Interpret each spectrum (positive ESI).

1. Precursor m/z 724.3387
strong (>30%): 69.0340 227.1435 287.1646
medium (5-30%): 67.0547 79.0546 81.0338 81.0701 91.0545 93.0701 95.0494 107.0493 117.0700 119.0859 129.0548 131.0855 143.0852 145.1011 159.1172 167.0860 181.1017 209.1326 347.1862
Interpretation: Best ion formula, uncertain: C32H54NO17+. Confidence 0.56. Elutes at 3.7 min.
Peak formulas, by exact mass: 347.1862: C20H27O5+; 287.1646: C18H23O3+; 227.1435: C16H19O+; 209.1326: C16H17+; 181.1017: C14H13+; 167.0860: C13H11+; 159.1172: C12H15+; 145.1011: C11H13+; 143.0852: C11H11+; 131.0855: C10H11+; 129.0548: C6H9O3+; 119.0859: C9H11+; 117.0700: C9H9+; 107.0493: C7H7O+; 95.0494: C6H7O+; 93.0701: C7H9+; 91.0545: C7H7+; 81.0701: C6H9+; 81.0338: C5H5O+; 79.0546: C6H7+; 69.0340: C4H5O+; 67.0547: C5H7+

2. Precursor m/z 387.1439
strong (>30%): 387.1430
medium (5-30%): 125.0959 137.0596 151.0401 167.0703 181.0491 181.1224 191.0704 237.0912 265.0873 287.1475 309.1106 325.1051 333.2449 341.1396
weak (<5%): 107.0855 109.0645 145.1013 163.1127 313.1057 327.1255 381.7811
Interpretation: Best ion formula, uncertain: C21H23O7+. Confidence 0.82. Elutes at 3.7 min.
Peak formulas, by exact mass: 387.1430: C21H23O7+ precursor; 341.1396: C20H21O5+ (CH2O2 lost); 265.0873: C17H13O3+ (C4H10O4 lost); 237.0912: C16H13O2+ (C5H10O5 lost); 191.0704: C11H11O3+ (C10H12O4 lost); 181.1224: C11H17O2+; 181.0491: C9H9O4+; 167.0703: C9H11O3+; 163.1127: C11H15O+; 151.0401: C8H7O3+; 145.1013: C11H13+; 137.0596: C8H9O2+; 125.0959: C8H13O+; 109.0645: C7H9O+; 107.0855: C8H11+

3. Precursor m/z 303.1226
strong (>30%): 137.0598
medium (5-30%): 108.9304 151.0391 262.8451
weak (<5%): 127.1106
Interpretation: Likely formula C17H18O5 ([M+H]+, ion C17H19O5+). Confidence 0.73. Elutes at 1.7 min.
Peak formulas, by exact mass: 151.0391: C8H7O3+ (C9H12O2 lost); 137.0598: C8H9O2+ (C9H10O3 lost)
Candidates for C17H18O5 [M+H]+, with the chance of each: 1,3-bis(2-hydroxy-4-methoxyphenyl)propan-1-one, COc1ccc(CCC(=O)c2ccc(OC)cc2O)c(O)c1: 14%; COc1ccc(CCC(=O)c2c(O)cc(C)cc2O)cc1O: 4%; 1,3-bis(2-hydroxy-4-methoxyphenyl)propan-2-one, COc1ccc(CC(=O)Cc2ccc(OC)cc2O)c(O)c1: 3%; not listed: 79%

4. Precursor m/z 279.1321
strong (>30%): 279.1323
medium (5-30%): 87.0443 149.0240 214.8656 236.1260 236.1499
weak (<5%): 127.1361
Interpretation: Likely formula C12H20N2O4 ([M+Na]+, ion C12H20N2NaO4+). This scan alone may not settle the call. Confidence 0.88. Elutes at 1.2 min.
Peak formulas, by exact mass: 279.1323: C12H20N2NaO4+ precursor; 236.1260: C11H19NNaO3+ (HNCO lost); 149.0240: C8H5O3+ (C4H15N2NaO lost); 87.0443: C4H7O2+ (C8H13N2NaO2 lost)
Candidates for C12H20N2O4 [M+Na]+, with the chance of each: 5-amino-2-(hept-2-enoylamino)-5-oxopentanoic acid, CCCCC=CC(=O)NC(CCC(N)=O)C(=O)O (in silico): 7%; N(2)-[(2E)-3-methylhex-2-enoyl]-glutamine, CCCC(C)=CC(=O)NC(CCC(N)=O)C(=O)O: 5%; not listed: 88%

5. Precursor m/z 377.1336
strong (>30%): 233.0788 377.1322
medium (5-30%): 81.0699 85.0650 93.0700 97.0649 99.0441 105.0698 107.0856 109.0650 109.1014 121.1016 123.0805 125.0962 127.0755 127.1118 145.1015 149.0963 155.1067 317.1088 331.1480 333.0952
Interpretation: Low-mass fragments fit 155.1067 C9H15O2+, 149.0963 C10H13O+, 145.1015 C11H13+, 127.1118 C8H15O+, 127.0755 C7H11O2+, 125.0962 C8H13O+, 123.0805 C8H11O+, 121.1016 C9H13+, 109.1014 C8H13+, 109.0650 C7H9O+, 107.0856 C8H11+, 105.0698 C8H9+, 99.0441 C5H7O2+, 97.0649 C6H9O+, 93.0700 C7H9+, 85.0650 C5H9O+, 81.0699 C6H9+. Elutes at 3.3 min.

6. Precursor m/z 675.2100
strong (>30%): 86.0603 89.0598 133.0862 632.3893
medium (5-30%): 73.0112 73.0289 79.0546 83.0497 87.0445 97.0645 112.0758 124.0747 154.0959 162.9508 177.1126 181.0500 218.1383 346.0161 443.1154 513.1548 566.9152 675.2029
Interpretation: Low-mass fragments fit 133.0862 C6H13O3+, 112.0758 C6H10NO+, 89.0598 C4H9O2+, 87.0445 C4H7O2+, 86.0603 C4H8NO+, 83.0497 C5H7O+, 79.0546 C6H7+, 73.0289 C3H5O2+. Commonly read as 133.0862 (polyethylene glycol unit), 89.0598 (polyethylene glycol unit), though other structures fit. Elutes at 2.7 min.

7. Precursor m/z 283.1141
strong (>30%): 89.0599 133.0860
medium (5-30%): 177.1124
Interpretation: Best ion formula, uncertain: C12H20NaO6+. Confidence 0.52. Elutes at 1.4 min.
Peak formulas, by exact mass: 177.1124: C8H17O4+ (C4H3NaO2 lost); 133.0860: C6H13O3+ (C6H7NaO3 lost); 89.0599: C4H9O2+ (C8H11NaO4 lost)

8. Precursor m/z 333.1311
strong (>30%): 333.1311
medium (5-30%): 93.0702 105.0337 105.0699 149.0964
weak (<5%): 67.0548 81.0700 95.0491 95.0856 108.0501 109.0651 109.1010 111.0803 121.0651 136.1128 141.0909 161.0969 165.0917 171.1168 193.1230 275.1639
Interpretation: Best ion formula, uncertain: C16H22NaO6+. Another ion of the same compound would help confirm this. Confidence 0.78. Elutes at 3.7 min.
Peak formulas, by exact mass: 333.1311: C16H22NaO6+ precursor; 193.1230: C12H17O2+ (C4H5NaO4 lost); 171.1168: C13H15+ (C3H7NaO6 lost); 165.0917: C10H13O2+ (C6H9NaO4 lost); 161.0969: C11H13O+ (C5H9NaO5 lost); 149.0964: C10H13O+ (C6H9NaO5 lost); 141.0909: C8H13O2+ (C8H9NaO4 lost); 121.0651: C8H9O+; 111.0803: C7H11O+; 109.1010: C8H13+; 109.0651: C7H9O+; 105.0699: C8H9+; 105.0337: C7H5O+; 95.0856: C7H11+; 95.0491: C6H7O+; 93.0702: C7H9+; 81.0700: C6H9+; 67.0548: C5H7+

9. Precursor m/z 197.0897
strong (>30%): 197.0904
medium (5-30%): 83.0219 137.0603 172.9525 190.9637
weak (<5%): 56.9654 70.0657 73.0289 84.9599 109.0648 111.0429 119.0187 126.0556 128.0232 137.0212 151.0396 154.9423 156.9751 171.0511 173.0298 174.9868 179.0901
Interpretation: Low-mass fragments fit 73.0289 C3H5O2+, 70.0657 C4H8N+. Elutes at 0.4 min.

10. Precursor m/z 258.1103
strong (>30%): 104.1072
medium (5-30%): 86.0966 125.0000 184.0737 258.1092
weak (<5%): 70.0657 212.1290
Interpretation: Low-mass fragments fit 104.1072 C5H14NO+, 86.0966 C5H12N+. Commonly read as 104.1072 (choline), though other structures fit. Ranked ion formulas (unconfirmed): C8H21NO6P+ (80% of fragment height). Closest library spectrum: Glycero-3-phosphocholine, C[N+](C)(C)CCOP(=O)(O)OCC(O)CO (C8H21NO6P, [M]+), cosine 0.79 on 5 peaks; too weak to name it. Elutes at 0.4 min.

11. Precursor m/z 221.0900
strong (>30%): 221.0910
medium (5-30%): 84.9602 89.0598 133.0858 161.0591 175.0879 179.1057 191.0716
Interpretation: Best ion formula, uncertain: C9H14N2NaO3+. Another ion of the same compound would help confirm this. Elutes at 0.8 min.

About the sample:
Source: Homo sapiens
Mass spectrometer: Q Exactive
Extract: ethanol-water (1:1)
Method: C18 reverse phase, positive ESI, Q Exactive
Material: skin swab
Time: day 5
Treatment: bacteriophage therapy with antibiotics
Clinical group: Staphylococcus aureus device infection
Study: Bacteriophage
